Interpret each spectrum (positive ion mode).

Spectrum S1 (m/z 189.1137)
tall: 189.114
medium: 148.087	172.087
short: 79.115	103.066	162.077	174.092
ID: Ion formula probably C10H13N4+. It comes off at 7.0 min.
Fragment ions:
- 189.114: precursor
- 172.087: C10H10N3+
- 148.087: C8H10N3+

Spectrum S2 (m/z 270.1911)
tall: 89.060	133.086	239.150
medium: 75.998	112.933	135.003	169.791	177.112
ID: [M+NH4]+ of C11H24O6; best candidate, uncertain: 2,5,8,11,14-Pentaoxahexadecan-16-ol, COCCOCCOCCOCCOCCO. Likely class: Organooxygen compounds. It comes off at 10.2 min.
Ranked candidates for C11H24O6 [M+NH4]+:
- 2,5,8,11,14-Pentaoxahexadecan-16-ol, COCCOCCOCCOCCOCCO 0.60
- other 0.40
Fragment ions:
- 239.150: C10H23O6+
- 177.112: C8H17O4+
- 133.086: C6H13O3+
- 89.060: C4H9O2+

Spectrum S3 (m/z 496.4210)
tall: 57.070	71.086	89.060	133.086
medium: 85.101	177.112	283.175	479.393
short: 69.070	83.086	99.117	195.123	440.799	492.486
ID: Tentatively 3,6,9,12,15,18-Hexaoxadotriacontan-1-ol, CCCCCCCCCCCCCCOCCOCCOCCOCCOCCOCCO or a related isomer (C26H54O7, [M+NH4]+). Likely class: Organooxygen compounds. It comes off at 6.1 min.
Ranked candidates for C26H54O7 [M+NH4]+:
- 3,6,9,12,15,18-Hexaoxadotriacontan-1-ol, CCCCCCCCCCCCCCOCCOCCOCCOCCOCCOCCO 0.59
- other 0.41
Fragment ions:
- 283.175: C12H27O7+
- 195.123: C8H19O5+
- 85.101: C6H13+
- 83.086: C6H11+
- 71.086: C5H11+
- 57.070: C4H9+

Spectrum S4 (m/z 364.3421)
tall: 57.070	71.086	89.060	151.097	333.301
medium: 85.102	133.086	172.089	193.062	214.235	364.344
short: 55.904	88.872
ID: Tentatively 2-[2-(2-tetradecoxyethoxy)ethoxy]ethanol, CCCCCCCCCCCCCCOCCOCCOCCO or a related isomer (C20H42O4, [M+NH4]+). Likely class: Organooxygen compounds. It comes off at 5.9 min.
Ranked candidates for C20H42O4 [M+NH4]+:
- 2-[2-(2-tetradecoxyethoxy)ethoxy]ethanol, CCCCCCCCCCCCCCOCCOCCOCCO 0.69
- other 0.31
Fragment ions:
- 364.344: precursor
- 333.301: C19H41O4+
- 151.097: C6H15O4+
- 85.102: C6H13+
- 71.086: C5H11+
- 57.070: C4H9+

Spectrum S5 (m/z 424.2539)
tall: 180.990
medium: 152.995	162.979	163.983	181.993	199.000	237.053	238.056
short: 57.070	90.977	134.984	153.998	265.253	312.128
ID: [M+H]+ of C20H39O7P; best candidate, uncertain: dibutyl 2-dibutoxyphosphorylbutanedioate, CCCCOC(=O)CC(C(=O)OCCCC)P(=O)(OCCCC)OCCCC. The selected precursor is its M+1 isotope peak. It comes off at 5.9 min.

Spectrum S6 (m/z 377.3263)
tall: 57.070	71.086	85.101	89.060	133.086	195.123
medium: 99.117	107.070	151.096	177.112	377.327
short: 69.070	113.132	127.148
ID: Tentatively 2-[2-[2-(2-tridecoxyethoxy)ethoxy]ethoxy]ethanol, CCCCCCCCCCCCCOCCOCCOCCOCCO or a related isomer (C21H44O5, [M+H]+). It comes off at 5.8 min.
Ranked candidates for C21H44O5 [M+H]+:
- 2-[2-[2-(2-tridecoxyethoxy)ethoxy]ethoxy]ethanol, CCCCCCCCCCCCCOCCOCCOCCOCCO 0.58
- other 0.42
Fragment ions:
- 377.327: precursor
- 195.123: C8H19O5+
- 151.096: C6H15O4+
- 107.070: C4H11O3+
- 99.117: C7H15+
- 85.101: C6H13+
- 71.086: C5H11+
- 69.070: C5H9+
- 57.070: C4H9+

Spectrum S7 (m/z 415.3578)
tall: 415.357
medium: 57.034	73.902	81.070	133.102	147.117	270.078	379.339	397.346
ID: Ion formula C28H47O2+; adduct and structure open. This scan alone may not settle the call. It comes off at 7.3 min.

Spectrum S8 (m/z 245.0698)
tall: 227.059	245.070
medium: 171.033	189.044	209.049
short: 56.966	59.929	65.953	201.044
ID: Likely metal adduct ion. It comes off at 2.9 min.

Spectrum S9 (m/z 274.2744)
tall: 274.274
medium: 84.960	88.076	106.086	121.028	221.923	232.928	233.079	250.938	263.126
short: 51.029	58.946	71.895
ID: Ion formula probably C16H36NO2+. It comes off at 4.1 min.

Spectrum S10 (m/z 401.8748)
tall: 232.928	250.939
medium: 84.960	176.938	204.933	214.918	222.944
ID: Likely inorganic or metal-containing ion. It comes off at 10.3 min.

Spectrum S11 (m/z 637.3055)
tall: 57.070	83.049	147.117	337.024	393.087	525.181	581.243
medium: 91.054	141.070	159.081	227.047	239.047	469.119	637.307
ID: Ion formula probably C33H51O8P2+. It comes off at 6.5 min.
Ranked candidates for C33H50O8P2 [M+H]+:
- CC(C)(C)c1ccc(OP2(=O)OCC3(CO2)COP(=O)(Oc2ccc(C(C)(C)C)cc2C(C)(C)C)OC3)c(C(C)(C)C)c1 0.49
- other 0.51
Fragment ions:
- 637.307: precursor
- 581.243: C29H43O8P2+
- 525.181: C25H35O8P2+
- 469.119: C21H27O8P2+
- 393.087: C15H23O8P2+
- 337.024: C11H15O8P2+
- 239.047: C11H12O4P+
- 227.047: C10H12O4P+
- 159.081: C11H11O+
- 147.117: C11H15+
- 141.070: C11H9+
- 91.054: C7H7+
- 83.049: C5H7O+
- 57.070: C4H9+

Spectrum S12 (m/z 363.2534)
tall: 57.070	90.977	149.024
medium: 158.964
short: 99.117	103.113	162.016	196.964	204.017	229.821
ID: Tentatively Diheptyl phthalate, CCCCCCCOC(=O)c1ccccc1C(=O)OCCCCCCC or a related isomer (C22H34O4, [M+H]+). It comes off at 6.9 min.
Ranked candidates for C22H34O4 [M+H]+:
- Diisoheptyl phthalate, CC(C)CCCCOC(=O)c1ccccc1C(=O)OCCCCC(C)C 0.30
- Diheptyl phthalate, CCCCCCCOC(=O)c1ccccc1C(=O)OCCCCCCC 0.13
- bis(4,4-dimethylpentyl) benzene-1,2-dicarboxylate, CC(C)(C)CCCOC(=O)c1ccccc1C(=O)OCCCC(C)(C)C 0.08
- bis(2-ethylpentyl) benzene-1,2-dicarboxylate, CCCC(CC)COC(=O)c1ccccc1C(=O)OCC(CC)CCC 0.05
- bis(4-methylhexyl) benzene-1,2-dicarboxylate, CCC(C)CCCOC(=O)c1ccccc1C(=O)OCCCC(C)CC 0.05
- other 0.39
Fragment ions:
- 149.024: C8H5O3+
- 99.117: C7H15+
- 57.070: C4H9+

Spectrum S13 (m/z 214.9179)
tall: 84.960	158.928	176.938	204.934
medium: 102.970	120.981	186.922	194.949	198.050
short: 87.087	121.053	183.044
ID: Likely inorganic or metal-containing ion. It comes off at 3.7 min.

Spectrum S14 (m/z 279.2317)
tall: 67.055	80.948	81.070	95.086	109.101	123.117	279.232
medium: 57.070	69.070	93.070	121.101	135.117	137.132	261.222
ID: A weak lead: FA 18:2;O, C18H32O3, [M+H-H2O]+. It comes off at 4.4 min.
Fragment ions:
- 279.232: precursor
- 261.222: C18H29O+
- 137.132: C10H17+
- 135.117: C10H15+
- 123.117: C9H15+
- 121.101: C9H13+
- 109.101: C8H13+
- 95.086: C7H11+
- 93.070: C7H9+
- 81.070: C6H9+
- 69.070: C5H9+
- 67.055: C5H7+
- 57.070: C4H9+

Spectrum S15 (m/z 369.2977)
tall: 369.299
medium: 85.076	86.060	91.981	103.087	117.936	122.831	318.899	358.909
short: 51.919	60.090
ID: Ion formula C20H42NaO4+; adduct and structure open. Another ion of the same compound would help confirm this. It comes off at 6.5 min.

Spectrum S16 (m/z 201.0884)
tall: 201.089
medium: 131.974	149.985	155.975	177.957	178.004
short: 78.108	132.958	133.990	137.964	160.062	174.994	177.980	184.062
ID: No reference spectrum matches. No confident formula. Mass differences fit NH3 to 184.062. Low-mass fragments fit 160.062 C7H6N5+. It comes off at 10.4 min.

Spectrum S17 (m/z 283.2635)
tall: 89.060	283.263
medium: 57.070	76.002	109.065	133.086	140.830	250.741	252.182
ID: Ion formula probably C18H35O2+. It comes off at 6.7 min.
Fragment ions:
- 283.263: precursor
- 109.065: C7H9O+
- 57.070: C4H9+

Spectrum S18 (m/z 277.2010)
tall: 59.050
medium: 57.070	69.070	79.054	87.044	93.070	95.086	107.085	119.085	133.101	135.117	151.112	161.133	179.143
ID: Ion formula probably C14H29O5+. It comes off at 4.8 min.
Fragment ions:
- 179.143: C12H19O+
- 161.133: C12H17+
- 151.112: C10H15O+
- 135.117: C10H15+
- 133.101: C10H13+
- 119.085: C9H11+
- 107.085: C8H11+
- 95.086: C7H11+
- 93.070: C7H9+
- 87.044: C4H7O2+
- 79.054: C6H7+
- 69.070: C5H9+
- 59.050: C3H7O+
- 57.070: C4H9+

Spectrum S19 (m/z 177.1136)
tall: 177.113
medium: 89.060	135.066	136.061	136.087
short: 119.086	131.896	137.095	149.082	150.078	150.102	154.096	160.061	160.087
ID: Ion formula probably C9H13N4+. It comes off at 7.3 min.

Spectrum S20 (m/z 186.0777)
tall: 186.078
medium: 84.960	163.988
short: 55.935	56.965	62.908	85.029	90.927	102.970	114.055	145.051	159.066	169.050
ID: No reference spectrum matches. No confident formula. Low-mass fragments fit 169.050 C8H9O4+, 159.066 C7H11O4+, 145.051 C7H5N4+, 114.055 C5H8NO2+, 85.029 C4H5O2+. It comes off at 10.4 min.

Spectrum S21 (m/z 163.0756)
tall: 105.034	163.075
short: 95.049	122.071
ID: Ion C10H11O2+, likely [M+H]+ of C10H10O2; structure open. It comes off at 6.7 min.
Ranked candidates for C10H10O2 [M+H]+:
- Allyl benzoate, C=CCOC(=O)c1ccccc1 0.22
- Benzoylacetone, CC(=O)CC(=O)c1ccccc1 0.15
- 1-(7-methoxycyclohepta-1,3,4,6-tetraen-1-yl)ethanone, COC1=CC=C=CC=C1C(C)=O 0.06
- other 0.57
Fragment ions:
- 163.075: precursor
- 105.034: C7H5O+

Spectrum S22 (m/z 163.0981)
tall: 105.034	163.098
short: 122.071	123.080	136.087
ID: Ion formula probably C8H11N4+. It comes off at 6.7 min.

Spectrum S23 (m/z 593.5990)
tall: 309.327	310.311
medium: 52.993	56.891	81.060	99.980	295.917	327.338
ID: [M+H]+ of C38H76N2O2; probably CCCCCCCCCCCCCCCCCC(=O)NCCNC(=O)CCCCCCCCCCCCCCCCC or a near isomer. It comes off at 9.7 min.
Ranked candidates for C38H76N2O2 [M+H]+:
- CCCCCCCCCCCCCCCCCC(=O)NCCNC(=O)CCCCCCCCCCCCCCCCC 0.73
- other 0.27
Fragment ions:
- 327.338: C20H43N2O+
- 310.311: C20H40NO+
- 309.327: C20H41N2+

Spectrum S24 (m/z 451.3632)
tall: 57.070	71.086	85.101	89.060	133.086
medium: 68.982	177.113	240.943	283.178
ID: Tentatively Hexaethylene glycol monododecyl ether, CCCCCCCCCCCCOCCOCCOCCOCCOCCOCCO or a related isomer (C24H50O7, [M+H]+). It comes off at 5.5 min.
Ranked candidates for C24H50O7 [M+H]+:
- Hexaethylene glycol monododecyl ether, CCCCCCCCCCCCOCCOCCOCCOCCOCCOCCO 0.55
- other 0.45
Fragment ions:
- 85.101: C6H13+
- 71.086: C5H11+
- 57.070: C4H9+

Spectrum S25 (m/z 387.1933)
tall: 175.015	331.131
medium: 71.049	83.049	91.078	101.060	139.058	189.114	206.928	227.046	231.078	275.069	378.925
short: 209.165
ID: Ion formula probably C21H27N2O5+. It comes off at 4.6 min.

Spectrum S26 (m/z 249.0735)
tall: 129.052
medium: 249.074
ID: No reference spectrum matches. Candidate ion formulas, none certain: C11H14NaO5+ 0.10. It comes off at 3.2 min.

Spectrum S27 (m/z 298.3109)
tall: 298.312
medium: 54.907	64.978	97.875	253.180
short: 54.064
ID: Ion formula probably C19H40NO+. It comes off at 7.0 min.

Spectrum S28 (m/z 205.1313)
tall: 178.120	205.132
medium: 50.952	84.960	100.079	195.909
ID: Ion C10H18N2NaO+, likely [M+Na]+ of C10H18N2O; structure open. This scan alone may not settle the call. It comes off at 3.0 min.
Fragment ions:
- 205.132: precursor
- 178.120: C9H17NNaO+

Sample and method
MS platform: Q Exactive
Run type: blank
Title: Bacteriophage
Repository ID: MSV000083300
